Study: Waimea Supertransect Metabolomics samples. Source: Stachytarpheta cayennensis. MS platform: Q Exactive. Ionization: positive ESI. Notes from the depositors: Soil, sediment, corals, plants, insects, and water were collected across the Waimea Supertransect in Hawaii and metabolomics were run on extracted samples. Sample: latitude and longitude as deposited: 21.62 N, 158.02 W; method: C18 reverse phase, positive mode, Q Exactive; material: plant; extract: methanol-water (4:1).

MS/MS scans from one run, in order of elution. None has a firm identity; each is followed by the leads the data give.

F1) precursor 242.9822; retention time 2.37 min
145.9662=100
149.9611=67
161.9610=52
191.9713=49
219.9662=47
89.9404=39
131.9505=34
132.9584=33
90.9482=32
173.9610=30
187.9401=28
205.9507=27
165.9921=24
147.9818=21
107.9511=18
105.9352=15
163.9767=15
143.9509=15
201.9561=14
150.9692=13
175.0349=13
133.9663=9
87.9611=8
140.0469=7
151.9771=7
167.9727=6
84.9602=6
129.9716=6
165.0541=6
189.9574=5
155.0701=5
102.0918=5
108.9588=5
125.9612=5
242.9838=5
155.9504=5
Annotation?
Likely inorganic or metal-containing ion. (p = 0.80)

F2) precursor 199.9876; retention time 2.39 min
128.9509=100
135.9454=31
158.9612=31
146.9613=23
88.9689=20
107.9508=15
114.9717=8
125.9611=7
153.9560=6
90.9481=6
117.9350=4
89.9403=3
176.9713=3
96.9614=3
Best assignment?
Likely inorganic or metal-containing ion. (p = 0.80)

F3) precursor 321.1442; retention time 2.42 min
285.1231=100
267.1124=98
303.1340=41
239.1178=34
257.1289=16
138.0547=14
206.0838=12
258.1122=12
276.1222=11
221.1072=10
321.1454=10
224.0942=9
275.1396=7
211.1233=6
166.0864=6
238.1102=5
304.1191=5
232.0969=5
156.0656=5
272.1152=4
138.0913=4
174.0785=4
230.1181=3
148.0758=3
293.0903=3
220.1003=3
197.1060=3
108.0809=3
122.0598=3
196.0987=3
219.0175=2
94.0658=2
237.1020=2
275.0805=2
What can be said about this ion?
Peaks explained: 285.1231 C16H17N2O3+, 267.1124 C16H15N2O2+. Tentatively Cc1ncc(CO)c(Cc2nc(C)c(O)c(CO)c2CO)c1O or a related isomer (C16H20N2O5, [M+H]+). Likely class: Pyridines and derivatives. (p = 0.51).
Chance of each structure for C16H20N2O5 [M+H]+: Cc1ncc(CO)c(Cc2nc(C)c(O)c(CO)c2CO)c1O: 32%; Cc1ncc(CO)c(CO)c1Oc1c(C)ncc(CO)c1CO: 5%; Cc1ncc(Cc2nc(C)c(O)c(CO)c2CO)c(CO)c1O: 4%; something else: 59%

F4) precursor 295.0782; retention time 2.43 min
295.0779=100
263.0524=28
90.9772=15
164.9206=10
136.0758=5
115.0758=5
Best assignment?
Tentative composition C12H16NaO7+. Another ion of the same compound would help confirm this. (p = 0.60)

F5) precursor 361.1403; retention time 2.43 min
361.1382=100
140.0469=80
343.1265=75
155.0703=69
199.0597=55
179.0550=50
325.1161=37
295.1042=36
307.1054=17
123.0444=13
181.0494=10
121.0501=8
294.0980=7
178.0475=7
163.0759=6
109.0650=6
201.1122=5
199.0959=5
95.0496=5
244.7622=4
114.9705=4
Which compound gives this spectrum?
Fragments with one fitting formula: 155.0703 C8H11O3+, 123.0444 C7H7O2+, 121.0501 C4H9O4+.

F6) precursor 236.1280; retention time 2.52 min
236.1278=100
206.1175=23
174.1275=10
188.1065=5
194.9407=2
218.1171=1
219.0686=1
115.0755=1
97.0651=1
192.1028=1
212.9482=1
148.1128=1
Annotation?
Fragments: 218.1171 C13H16NO2+, 206.1175 C12H16NO2+, 188.1065 C12H14NO+, 174.1275 C12H16N+, 115.0755 C6H11O2+, 97.0651 C6H9O+. Likely formula C13H17NO3 ([M+H]+, ion C13H18NO3+). (p = 0.86)

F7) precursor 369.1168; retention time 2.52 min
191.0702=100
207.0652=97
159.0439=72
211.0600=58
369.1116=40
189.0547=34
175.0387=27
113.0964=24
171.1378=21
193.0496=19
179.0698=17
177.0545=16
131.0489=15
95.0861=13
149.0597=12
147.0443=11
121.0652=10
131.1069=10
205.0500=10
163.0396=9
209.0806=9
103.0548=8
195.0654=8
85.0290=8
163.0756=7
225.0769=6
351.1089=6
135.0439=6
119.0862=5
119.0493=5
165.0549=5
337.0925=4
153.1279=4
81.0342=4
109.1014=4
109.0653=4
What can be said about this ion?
Tentatively Feretoside, COC(=O)C1=COC(OC2OC(CO)C(O)C(O)C2O)C2C(CO)=CC(O)C12 or a related isomer (C17H24O11, [M+H-2H2O]+). (p = 0.52)

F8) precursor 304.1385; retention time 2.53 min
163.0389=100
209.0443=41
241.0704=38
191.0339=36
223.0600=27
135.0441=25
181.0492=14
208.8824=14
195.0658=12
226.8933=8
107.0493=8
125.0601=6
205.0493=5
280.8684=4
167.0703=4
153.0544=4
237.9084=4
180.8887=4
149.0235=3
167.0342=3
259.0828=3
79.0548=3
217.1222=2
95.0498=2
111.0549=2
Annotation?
Peaks explained: 209.0443 C10H9O5+, 163.0389 C9H7O3+. Tentative composition C13H22NO7+. (p = 0.80)
